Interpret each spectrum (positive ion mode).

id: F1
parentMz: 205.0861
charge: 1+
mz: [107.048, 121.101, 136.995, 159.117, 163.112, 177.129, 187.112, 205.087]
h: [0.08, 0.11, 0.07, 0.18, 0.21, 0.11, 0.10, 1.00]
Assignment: Tentative composition C12H13O3+. This scan alone may not settle the call. RT 743 s.

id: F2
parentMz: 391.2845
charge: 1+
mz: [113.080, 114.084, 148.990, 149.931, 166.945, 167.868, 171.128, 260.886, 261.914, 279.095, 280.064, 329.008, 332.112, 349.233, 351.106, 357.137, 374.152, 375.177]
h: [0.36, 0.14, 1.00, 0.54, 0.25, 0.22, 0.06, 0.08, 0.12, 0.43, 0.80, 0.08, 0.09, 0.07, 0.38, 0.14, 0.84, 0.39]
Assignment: Tentative composition C24H39O4+. This scan alone may not settle the call. Some main peaks are unassigned, so the spectrum may be mixed. RT 759 s.

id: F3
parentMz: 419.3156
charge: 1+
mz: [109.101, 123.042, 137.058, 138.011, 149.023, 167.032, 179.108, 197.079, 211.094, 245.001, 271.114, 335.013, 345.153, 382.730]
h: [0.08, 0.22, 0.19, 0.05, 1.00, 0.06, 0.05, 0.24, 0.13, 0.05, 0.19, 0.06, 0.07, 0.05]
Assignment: Ion formula C26H43O4+; adduct and structure open. Likely class: Benzene and substituted derivatives. This scan alone may not settle the call. Confidence 0.97. RT 784 s.
Annotated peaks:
109.101 = C8H13+
149.023 = C8H5O3+

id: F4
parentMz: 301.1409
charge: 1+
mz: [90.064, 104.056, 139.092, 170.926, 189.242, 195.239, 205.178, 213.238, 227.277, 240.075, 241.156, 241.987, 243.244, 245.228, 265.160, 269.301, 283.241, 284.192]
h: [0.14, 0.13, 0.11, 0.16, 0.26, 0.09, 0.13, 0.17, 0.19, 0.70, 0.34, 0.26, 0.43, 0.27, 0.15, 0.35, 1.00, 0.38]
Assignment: Tentative composition C16H22NaO4+. Some main peaks are unassigned, so the spectrum may be mixed. RT 734 s.

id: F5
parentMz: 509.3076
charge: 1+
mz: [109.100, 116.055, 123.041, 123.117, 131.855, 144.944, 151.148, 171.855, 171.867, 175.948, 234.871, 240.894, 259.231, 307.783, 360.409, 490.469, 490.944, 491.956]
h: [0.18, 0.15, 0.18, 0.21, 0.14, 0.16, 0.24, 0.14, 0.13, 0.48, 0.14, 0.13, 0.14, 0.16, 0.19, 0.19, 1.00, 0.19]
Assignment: Low-mass fragments fit 151.148 C11H19+, 123.117 C9H15+. No formula scored well. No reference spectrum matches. RT 770 s.

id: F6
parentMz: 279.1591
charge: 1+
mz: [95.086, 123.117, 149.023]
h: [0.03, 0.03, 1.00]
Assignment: [M+H]+ of C16H22O4; a weak lead is Dibutyl phthalate, CCCCOC(=O)c1ccccc1C(=O)OCCCC or something close to it. Likely class: Benzene and substituted derivatives. Confidence 0.52. RT 761 s.
Annotated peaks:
149.023 = C8H5O3+
Possible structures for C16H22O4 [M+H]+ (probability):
Dibutyl phthalate, CCCCOC(=O)c1ccccc1C(=O)OCCCC (52%)
Diisobutyl phthalate, CC(C)COC(=O)c1ccccc1C(=O)OCC(C)C (7%)
MEHP, CCCCC(CC)COC(=O)c1ccccc1C(=O)O (5%)
other (36%)

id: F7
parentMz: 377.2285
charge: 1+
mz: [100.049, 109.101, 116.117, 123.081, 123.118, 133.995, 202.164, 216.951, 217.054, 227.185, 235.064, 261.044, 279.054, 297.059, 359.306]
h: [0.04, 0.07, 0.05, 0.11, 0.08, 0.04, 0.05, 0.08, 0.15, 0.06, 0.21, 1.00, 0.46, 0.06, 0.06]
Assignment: Low-mass fragments fit 123.081 C8H11O+, 109.101 C8H13+. No formula scored well. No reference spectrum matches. RT 776 s.

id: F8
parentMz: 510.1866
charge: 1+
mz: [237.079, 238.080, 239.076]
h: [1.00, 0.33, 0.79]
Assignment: Candidate ion formulas, none certain: C26H28N3O8+ (78% of fragment height). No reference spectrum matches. RT 727 s.

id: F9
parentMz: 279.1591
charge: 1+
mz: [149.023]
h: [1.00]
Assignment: [M+H]+ of C16H22O4; a weak lead is Dibutyl phthalate, CCCCOC(=O)c1ccccc1C(=O)OCCCC or something close to it. Likely class: Benzene and substituted derivatives. Confidence 0.52. RT 786 s.
Annotated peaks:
149.023 = C8H5O3+
Possible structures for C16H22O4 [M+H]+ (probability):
Dibutyl phthalate, CCCCOC(=O)c1ccccc1C(=O)OCCCC (52%)
Diisobutyl phthalate, CC(C)COC(=O)c1ccccc1C(=O)OCC(C)C (7%)
MEHP, CCCCC(CC)COC(=O)c1ccccc1C(=O)O (5%)
other (36%)

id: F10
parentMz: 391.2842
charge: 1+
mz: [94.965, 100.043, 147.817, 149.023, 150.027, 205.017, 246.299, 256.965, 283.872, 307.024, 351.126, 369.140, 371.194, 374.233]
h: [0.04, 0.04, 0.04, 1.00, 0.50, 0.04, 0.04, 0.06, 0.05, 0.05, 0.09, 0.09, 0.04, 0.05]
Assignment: C24H39O4+; most likely C24H38O4 as [M+H]+. No structure assigned. Likely class: Benzene and substituted derivatives. Confidence 0.83. RT 741 s.
Annotated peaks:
149.023 = C8H5O3+
Possible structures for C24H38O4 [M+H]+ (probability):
Dioctyl Phthalate, CCCCCCCCOC(=O)c1ccccc1C(=O)OCCCCCCCC (8%)
Di-n-2-propylpentylphthalate, CCCC(CCC)COC(=O)c1ccccc1C(=O)OCC(CCC)CCC (5%)
Diisooctyl phthalate, CC(C)CCCCCOC(=O)c1ccccc1C(=O)OCCCCCC(C)C (5%)
other (82%)

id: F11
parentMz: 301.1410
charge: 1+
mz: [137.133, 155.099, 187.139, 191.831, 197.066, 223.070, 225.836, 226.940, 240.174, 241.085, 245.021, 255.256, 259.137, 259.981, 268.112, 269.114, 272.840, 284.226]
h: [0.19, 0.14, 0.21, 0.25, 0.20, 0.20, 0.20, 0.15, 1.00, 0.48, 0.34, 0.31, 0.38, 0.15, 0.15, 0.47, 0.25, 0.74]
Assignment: Tentative composition C16H22NaO4+. This scan alone may not settle the call. Some main peaks are unassigned, so the spectrum may be mixed. RT 746 s.

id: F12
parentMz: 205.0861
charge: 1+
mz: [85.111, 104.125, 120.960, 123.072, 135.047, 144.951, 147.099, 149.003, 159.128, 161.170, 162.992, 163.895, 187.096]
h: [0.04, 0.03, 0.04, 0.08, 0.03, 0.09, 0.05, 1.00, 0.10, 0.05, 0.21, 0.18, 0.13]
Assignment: Tentative composition C12H13O3+. This scan alone may not settle the call. Some main peaks are unassigned, so the spectrum may be mixed. RT 769 s.

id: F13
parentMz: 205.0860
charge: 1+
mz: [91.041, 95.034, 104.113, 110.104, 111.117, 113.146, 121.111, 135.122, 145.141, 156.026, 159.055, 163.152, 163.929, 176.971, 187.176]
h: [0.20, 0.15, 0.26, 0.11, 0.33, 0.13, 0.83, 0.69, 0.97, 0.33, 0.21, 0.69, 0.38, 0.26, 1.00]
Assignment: Tentative composition C12H13O3+. This scan alone may not settle the call. Some main peaks are unassigned, so the spectrum may be mixed. RT 757 s.

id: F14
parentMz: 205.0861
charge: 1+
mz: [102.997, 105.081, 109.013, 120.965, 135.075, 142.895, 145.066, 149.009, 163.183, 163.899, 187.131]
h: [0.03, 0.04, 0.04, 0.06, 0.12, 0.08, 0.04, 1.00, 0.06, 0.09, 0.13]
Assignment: Tentative composition C12H13O3+. This scan alone may not settle the call. Some main peaks are unassigned, so the spectrum may be mixed. RT 733 s.

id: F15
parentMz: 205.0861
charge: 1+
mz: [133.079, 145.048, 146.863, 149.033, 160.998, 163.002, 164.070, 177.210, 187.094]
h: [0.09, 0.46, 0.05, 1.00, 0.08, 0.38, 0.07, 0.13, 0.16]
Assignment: Tentative composition C12H13O3+. This scan alone may not settle the call. Some main peaks are unassigned, so the spectrum may be mixed. RT 745 s.

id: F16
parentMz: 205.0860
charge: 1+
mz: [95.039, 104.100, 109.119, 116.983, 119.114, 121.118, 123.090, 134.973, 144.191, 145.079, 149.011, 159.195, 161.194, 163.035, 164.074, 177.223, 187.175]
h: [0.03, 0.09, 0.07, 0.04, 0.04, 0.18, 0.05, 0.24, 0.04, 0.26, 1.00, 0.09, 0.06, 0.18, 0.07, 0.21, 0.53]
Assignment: Tentative composition C12H13O3+. This scan alone may not settle the call. Some main peaks are unassigned, so the spectrum may be mixed. RT 781 s.

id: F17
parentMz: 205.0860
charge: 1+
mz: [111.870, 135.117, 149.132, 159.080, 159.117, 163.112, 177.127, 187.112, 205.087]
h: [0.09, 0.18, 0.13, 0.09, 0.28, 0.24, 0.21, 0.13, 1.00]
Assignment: Tentative composition C12H13O3+. This scan alone may not settle the call. RT 779 s.

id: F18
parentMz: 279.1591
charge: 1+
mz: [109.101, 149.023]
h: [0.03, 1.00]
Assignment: [M+H]+ of C16H22O4; a weak lead is Dibutyl phthalate, CCCCOC(=O)c1ccccc1C(=O)OCCCC or something close to it. Likely class: Benzene and substituted derivatives. Confidence 0.51. RT 749 s.
Annotated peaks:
149.023 = C8H5O3+
Possible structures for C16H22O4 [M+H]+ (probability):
Dibutyl phthalate, CCCCOC(=O)c1ccccc1C(=O)OCCCC (51%)
Diisobutyl phthalate, CC(C)COC(=O)c1ccccc1C(=O)OCC(C)C (7%)
MEHP, CCCCC(CC)COC(=O)c1ccccc1C(=O)O (5%)
other (37%)

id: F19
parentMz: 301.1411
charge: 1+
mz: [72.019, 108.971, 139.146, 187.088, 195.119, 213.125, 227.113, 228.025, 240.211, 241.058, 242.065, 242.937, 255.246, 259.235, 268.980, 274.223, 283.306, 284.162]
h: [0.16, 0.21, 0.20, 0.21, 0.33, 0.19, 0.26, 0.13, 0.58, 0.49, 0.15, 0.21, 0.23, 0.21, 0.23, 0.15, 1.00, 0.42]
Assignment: Ion formula C16H22NaO4+; adduct and structure open. Another ion of the same compound would help confirm this. Some main peaks are unassigned, so the spectrum may be mixed. RT 770 s.

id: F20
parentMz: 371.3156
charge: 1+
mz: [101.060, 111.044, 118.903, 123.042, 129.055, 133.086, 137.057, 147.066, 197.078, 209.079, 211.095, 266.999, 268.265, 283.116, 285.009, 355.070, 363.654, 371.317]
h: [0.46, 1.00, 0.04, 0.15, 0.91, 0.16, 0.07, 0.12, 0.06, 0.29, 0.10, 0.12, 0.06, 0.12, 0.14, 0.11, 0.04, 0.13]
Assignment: Tentatively Di(2-ethylhexyl) adipate, CCCCC(CC)COC(=O)CCCCC(=O)OCC(CC)CCCC (C22H42O4, [M+H]+). Likely class: Fatty Acyls. Confidence 0.65. RT 747 s.
Annotated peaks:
101.060 = C5H9O2+
111.044 = C6H7O2+
129.055 = C6H9O3+
147.066 = C6H11O4+
371.317 = C22H43O4+ (precursor)
Possible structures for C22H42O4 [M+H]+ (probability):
Di(2-ethylhexyl) adipate, CCCCC(CC)COC(=O)CCCCC(=O)OCC(CC)CCCC (65%)
Dioctyl adipate, CCCCCCCCOC(=O)CCCCC(=O)OCCCCCCCC (11%)
other (24%)

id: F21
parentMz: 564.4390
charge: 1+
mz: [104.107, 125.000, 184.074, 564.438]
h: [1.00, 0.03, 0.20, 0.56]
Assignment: C30H63NO6P+; most likely C30H62NO6P as [M+H]+. No structure assigned. Likely class: Glycerophospholipids. Confidence 0.93. RT 740 s.
Annotated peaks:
104.107 = C5H14NO+
184.074 = C5H15NO4P+
564.438 = C30H63NO6P+ (precursor)

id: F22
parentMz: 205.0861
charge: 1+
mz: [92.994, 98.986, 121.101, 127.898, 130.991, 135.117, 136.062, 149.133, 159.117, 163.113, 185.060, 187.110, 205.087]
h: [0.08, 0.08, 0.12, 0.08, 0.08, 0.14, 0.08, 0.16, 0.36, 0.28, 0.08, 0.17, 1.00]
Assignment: Tentative composition C12H13O3+. This scan alone may not settle the call. RT 767 s.

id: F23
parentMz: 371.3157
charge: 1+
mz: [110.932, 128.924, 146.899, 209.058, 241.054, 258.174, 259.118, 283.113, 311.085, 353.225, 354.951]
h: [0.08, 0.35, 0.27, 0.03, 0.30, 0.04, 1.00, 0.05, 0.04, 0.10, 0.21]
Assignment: Ion formula C22H43O4+; adduct and structure open. This scan alone may not settle the call. Some main peaks are unassigned, so the spectrum may be mixed. RT 736 s.

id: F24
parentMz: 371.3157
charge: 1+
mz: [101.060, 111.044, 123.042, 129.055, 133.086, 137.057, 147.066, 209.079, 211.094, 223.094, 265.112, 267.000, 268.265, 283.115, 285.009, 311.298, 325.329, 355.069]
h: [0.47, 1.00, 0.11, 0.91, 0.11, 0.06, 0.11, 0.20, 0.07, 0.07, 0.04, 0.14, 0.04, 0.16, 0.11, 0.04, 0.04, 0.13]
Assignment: Tentatively Di(2-ethylhexyl) adipate, CCCCC(CC)COC(=O)CCCCC(=O)OCC(CC)CCCC (C22H42O4, [M+H]+). Likely class: Fatty Acyls. Confidence 0.66. RT 735 s.
Annotated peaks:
101.060 = C5H9O2+
111.044 = C6H7O2+
129.055 = C6H9O3+
147.066 = C6H11O4+
Possible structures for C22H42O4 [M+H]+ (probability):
Di(2-ethylhexyl) adipate, CCCCC(CC)COC(=O)CCCCC(=O)OCC(CC)CCCC (66%)
Dioctyl adipate, CCCCCCCCOC(=O)CCCCC(=O)OCCCCCCCC (11%)
other (23%)

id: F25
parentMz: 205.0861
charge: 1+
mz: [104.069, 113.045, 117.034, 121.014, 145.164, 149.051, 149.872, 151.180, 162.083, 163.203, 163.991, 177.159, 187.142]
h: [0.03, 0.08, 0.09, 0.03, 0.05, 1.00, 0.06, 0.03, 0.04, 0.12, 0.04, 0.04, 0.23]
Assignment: Ion formula C12H13O3+; adduct and structure open. This scan alone may not settle the call. Some main peaks are unassigned, so the spectrum may be mixed. RT 793 s.

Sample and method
Mass spectrometer: LTQ Velos ETD
Method: LC-MS/MS lipidomics positive mode
Run type: pooled QC
Dataset: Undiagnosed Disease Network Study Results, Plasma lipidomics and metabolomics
